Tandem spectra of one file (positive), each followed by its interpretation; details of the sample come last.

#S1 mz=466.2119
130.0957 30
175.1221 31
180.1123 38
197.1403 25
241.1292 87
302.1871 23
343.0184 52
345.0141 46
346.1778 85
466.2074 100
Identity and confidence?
Formula: undetermined. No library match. Retention 457 s.

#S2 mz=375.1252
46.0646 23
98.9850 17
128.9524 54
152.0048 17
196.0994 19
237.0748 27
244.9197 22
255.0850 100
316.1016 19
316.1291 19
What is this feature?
By mass alone: 46.0646 C2H8N+. Formula: undetermined. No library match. Retention 443 s.

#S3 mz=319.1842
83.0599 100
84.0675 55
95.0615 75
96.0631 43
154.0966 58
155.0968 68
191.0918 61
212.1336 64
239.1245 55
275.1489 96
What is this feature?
By mass alone: 95.0615 C5H7N2+. Formula: undetermined. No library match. Retention 446 s.

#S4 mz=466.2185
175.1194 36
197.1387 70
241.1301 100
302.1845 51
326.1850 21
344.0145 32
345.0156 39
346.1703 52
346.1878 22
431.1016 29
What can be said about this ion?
Formula: undetermined. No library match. Retention 458 s.

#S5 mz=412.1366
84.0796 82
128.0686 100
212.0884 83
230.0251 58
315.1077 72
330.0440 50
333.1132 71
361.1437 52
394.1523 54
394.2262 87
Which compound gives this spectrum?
By mass alone: 84.0796 C5H10N+. Possible markers: 84.0796 (lysine or pipecolate immonium). Formula: undetermined. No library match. Retention 452 s.

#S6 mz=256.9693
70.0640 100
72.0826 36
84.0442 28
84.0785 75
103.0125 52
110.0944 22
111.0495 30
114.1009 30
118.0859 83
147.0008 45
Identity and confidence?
Formula: undetermined. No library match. Retention 445 s.

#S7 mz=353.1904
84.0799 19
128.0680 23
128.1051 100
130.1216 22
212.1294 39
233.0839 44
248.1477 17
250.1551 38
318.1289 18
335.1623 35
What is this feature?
By mass alone: 84.0799 C5H10N+. Possible markers: 84.0799 (lysine or pipecolate immonium). Formula: undetermined. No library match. Retention 446 s.

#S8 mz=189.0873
60.0802 6 C3H10N+
68.0521 3
69.0331 3
70.0648 21 C4H8N+
84.0800 100 C5H10N+
85.0757 8 C4H9N2+
106.9050 14
125.0695 5 C6H9N2O+
130.0869 4 C6H12NO2+
144.1428 6
Best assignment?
Ion formula probably C7H13N2O4+. Retention 442 s.

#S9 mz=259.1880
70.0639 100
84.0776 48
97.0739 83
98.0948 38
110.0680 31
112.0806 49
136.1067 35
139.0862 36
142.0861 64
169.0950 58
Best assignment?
By mass alone: 98.0948 C6H12N+, 70.0639 C4H8N+. Possible markers: 70.0639 (proline immonium). Formula: undetermined. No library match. Retention 448 s.

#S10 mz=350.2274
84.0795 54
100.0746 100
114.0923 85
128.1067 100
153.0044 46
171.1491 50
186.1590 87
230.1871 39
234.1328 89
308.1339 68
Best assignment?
By mass alone: 84.0795 C5H10N+. Possible markers: 84.0795 (lysine or pipecolate immonium). Formula: undetermined. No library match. Retention 444 s.

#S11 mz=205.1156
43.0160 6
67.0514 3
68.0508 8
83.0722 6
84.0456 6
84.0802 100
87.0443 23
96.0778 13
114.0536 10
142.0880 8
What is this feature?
By mass alone: 84.0802 C5H10N+, 43.0160 C2H3O+. Possible markers: 84.0802 (lysine or pipecolate immonium). Candidate ion formulas, none certain: C8H17N2O4+, score 0.19. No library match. Retention 448 s.

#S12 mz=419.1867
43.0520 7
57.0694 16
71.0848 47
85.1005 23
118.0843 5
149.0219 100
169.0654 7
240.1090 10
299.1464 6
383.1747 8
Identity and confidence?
By mass alone: 118.0843 C5H12NO2+, 85.1005 C6H13+, 71.0848 C5H11+, 57.0694 C4H9+. Formula: undetermined. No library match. Retention 452 s.

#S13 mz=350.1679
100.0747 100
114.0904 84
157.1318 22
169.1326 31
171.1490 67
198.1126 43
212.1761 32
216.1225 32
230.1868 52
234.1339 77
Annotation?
Candidate ion formulas, none certain: C17H24N3O5+, score 0.15. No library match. Retention 453 s.

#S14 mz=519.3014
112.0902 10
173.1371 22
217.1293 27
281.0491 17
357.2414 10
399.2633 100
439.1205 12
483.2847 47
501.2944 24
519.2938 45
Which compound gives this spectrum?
Precursor loses H2O to 501.2944, 2 H2O to 483.2847. Formula: undetermined. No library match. Retention 442 s.

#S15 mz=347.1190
84.0801 79 C5H10N+
85.0298 29 C4H5O2+
95.0815 25
128.0696 100 C6H10NO2+
128.1033 24
130.0856 77 C6H12NO2+
208.0544 67
208.0690 45
212.1271 83 C11H18NO3+
238.0762 32
What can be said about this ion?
Likely formula C12H24N2O7 ([M+K]+, ion C12H24KN2O7+). This ion alone may not settle the call. Retention 450 s.

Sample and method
Preparation in this study: UPLC-QTOF-MS of vinegar, positive mode.
Study design: Metabolites in vinegar were profiled by UPLC-QTOF-MS.
Method: positive mode UPLC-QTOF
Run type: pooled QC
Dataset: Analysis of metabolites in vinegar using UPLC-Qtof-MS
MassIVE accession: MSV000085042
